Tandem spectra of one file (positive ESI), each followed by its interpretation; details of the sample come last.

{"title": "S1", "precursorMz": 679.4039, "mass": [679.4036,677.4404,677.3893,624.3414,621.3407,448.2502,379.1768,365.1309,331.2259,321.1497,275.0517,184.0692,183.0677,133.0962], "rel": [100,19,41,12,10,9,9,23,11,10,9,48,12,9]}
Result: Small ions: 133.0962 C5H13N2O2+. tR 566 s.

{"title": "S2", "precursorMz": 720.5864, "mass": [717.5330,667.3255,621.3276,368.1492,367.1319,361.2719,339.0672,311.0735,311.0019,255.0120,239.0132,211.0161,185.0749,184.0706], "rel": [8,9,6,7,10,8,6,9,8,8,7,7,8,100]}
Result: Ion formula probably C40H83NO7P+. tR 567 s.

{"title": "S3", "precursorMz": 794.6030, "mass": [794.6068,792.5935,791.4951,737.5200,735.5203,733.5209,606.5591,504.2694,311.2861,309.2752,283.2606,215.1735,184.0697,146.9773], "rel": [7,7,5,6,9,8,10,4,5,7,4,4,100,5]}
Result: Ion formula probably C46H85NO7P+. tR 568 s.

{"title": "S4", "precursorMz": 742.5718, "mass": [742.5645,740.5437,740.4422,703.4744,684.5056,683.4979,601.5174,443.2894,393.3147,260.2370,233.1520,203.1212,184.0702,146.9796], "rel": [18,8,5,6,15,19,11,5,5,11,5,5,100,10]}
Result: Ion formula probably C42H81NO7P+. tR 575 s.

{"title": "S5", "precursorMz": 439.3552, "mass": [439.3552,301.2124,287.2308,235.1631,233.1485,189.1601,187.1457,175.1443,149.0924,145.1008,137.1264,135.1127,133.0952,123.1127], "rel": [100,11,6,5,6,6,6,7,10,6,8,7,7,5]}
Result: Composition C30H47O2+; not identified further. tR 577 s.

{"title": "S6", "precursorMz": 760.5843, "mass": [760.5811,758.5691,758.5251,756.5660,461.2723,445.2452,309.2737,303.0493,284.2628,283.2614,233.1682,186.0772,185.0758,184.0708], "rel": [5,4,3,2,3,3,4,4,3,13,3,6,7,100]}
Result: Composition C42H83NO8P+; not identified further. tR 586 s.

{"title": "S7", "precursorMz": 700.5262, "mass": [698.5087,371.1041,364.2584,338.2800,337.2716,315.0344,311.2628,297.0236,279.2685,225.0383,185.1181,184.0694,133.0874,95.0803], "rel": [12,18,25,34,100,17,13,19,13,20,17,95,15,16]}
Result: Ion formula probably C39H75NO7P+. tR 589 s.

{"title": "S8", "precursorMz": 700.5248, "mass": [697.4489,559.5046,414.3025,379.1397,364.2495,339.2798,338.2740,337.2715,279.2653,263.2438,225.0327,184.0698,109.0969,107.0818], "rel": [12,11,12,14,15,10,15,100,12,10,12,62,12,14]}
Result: Ion formula probably C39H75NO7P+. tR 590 s.

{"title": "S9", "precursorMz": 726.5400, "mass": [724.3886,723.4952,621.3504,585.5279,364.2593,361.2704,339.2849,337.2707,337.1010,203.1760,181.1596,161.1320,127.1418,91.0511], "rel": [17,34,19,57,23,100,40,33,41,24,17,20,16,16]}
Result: Small ions: 161.1320 C12H17+. Ranked ion formulas (unconfirmed): C39H78NNaO7P+ (score 0.20, explains 62%). tR 590 s.

{"title": "S10", "precursorMz": 764.6577, "mass": [764.6559,761.5548,709.3675,365.1343,325.1886,309.2783,284.2664,283.2612,184.0685,175.1295,164.0030,153.1249,146.9754,105.0643], "rel": [14,8,4,16,5,6,16,100,32,9,5,6,6,5], "ann": ["precursor","","","","","C20H37O2+","","C18H35O2+","","","","","",""]}
Result: Ion formula probably C43H90NO9+. A better scan would help confirm this. Estimated probability 0.72. tR 594 s.
Structure candidates for C43H86O9 [M+NH4]+, most likely first: CCCCCCCCCCCCCCCC(=O)OCCOCCOCCOCCOCCOCCOCCOCCCCCCCCCCCCC, p=0.34; none of these, p=0.66

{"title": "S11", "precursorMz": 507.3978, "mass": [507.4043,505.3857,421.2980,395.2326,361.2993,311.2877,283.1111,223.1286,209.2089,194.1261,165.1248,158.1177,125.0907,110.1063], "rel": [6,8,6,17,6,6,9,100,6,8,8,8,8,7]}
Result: Ion formula probably C29H56NaO5+. A better scan would help confirm this. tR 595 s.

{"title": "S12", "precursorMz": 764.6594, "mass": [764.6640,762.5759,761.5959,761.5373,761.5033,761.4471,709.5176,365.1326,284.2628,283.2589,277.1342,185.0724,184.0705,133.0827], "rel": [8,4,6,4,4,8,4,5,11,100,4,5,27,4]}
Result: Ion formula probably C43H90NO9+. A better scan would help confirm this. Much of the strong signal is not assigned to this ion. tR 595 s.

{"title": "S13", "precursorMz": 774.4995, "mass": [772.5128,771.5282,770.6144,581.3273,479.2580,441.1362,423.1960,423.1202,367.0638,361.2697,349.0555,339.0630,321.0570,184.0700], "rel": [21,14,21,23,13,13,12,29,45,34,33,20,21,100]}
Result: Ion formula probably C44H73NO8P+. A better scan would help confirm this. tR 595 s.

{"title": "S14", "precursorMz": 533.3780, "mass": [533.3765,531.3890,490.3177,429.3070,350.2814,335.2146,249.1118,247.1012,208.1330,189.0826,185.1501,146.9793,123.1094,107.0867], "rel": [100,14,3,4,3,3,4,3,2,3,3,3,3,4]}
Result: Ion formula probably C30H54NaO6+. Another ion of the same compound would help confirm this. tR 596 s.

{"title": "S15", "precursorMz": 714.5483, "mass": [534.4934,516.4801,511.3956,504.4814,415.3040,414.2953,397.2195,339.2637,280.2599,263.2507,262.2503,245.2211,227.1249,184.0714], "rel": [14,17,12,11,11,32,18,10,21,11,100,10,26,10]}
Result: Composition C40H76NO9+; not identified further. A better scan would help confirm this. Much of the strong signal is not assigned to this ion. tR 600 s.

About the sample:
Sample origin: Homo sapiens
Acquired on: maXis
Study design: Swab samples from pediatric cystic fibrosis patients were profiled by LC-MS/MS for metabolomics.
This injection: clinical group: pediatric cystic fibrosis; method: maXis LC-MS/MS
Study: Pediatric CF samples
Tags: Cystic fibrosis, pediatric
